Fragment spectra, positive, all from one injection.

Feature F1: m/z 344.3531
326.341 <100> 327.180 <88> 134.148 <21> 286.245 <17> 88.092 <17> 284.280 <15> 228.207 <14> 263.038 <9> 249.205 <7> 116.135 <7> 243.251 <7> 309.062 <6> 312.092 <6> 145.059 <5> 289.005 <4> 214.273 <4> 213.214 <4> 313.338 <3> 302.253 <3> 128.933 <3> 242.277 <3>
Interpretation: Best ion formula, uncertain: C21H46NO2+. Much of the strong signal is not assigned to this ion. Retention time: 10.8 min.

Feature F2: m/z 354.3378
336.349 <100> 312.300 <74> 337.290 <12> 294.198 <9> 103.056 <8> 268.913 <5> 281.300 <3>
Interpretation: Best ion formula, uncertain: C22H44NO2+. A better scan would help confirm this. Much of the strong signal is not assigned to this ion. Retention time: 10.8 min.

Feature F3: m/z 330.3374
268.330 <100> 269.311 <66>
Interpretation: Composition C20H44NO2+; not identified further. Much of the strong signal is not assigned to this ion. Retention time: 10.9 min.

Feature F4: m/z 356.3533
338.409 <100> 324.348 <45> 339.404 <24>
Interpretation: Best ion formula, uncertain: C22H46NO2+. Much of the strong signal is not assigned to this ion. Retention time: 10.9 min.

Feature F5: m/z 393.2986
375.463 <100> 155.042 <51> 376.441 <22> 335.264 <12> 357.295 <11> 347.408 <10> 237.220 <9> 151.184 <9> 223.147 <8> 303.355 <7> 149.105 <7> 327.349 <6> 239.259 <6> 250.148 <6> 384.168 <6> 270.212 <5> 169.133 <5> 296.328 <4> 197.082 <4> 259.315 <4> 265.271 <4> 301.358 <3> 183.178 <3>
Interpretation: Best ion formula, uncertain: C22H42NaO4+. This ion alone may not settle the call. Much of the strong signal is not assigned to this ion. Retention time: 10.9 min.

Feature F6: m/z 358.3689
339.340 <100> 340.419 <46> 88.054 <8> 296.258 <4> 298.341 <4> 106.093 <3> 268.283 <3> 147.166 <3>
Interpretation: Best ion formula, uncertain: C22H48NO2+. Retention time: 10.9 min.

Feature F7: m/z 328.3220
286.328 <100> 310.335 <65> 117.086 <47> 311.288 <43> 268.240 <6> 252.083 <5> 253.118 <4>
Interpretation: Best ion formula, uncertain: C20H42NO2+. Much of the strong signal is not assigned to this ion. Retention time: 11.0 min.

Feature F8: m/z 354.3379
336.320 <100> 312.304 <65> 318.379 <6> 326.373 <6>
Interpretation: Best ion formula, uncertain: C22H44NO2+. A better scan would help confirm this. Much of the strong signal is not assigned to this ion. Retention time: 11.0 min.

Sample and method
Organism or sample type: Homo sapiens
Instrument: LTQ Orbitrap Velos
Study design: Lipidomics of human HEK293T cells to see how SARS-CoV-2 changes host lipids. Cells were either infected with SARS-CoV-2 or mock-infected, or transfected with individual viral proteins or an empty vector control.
Sample metadata: material: cells; time: 48 h; strain: HEK293T; treatment: viral protein NSP5 C145A mutant plasmid
Project: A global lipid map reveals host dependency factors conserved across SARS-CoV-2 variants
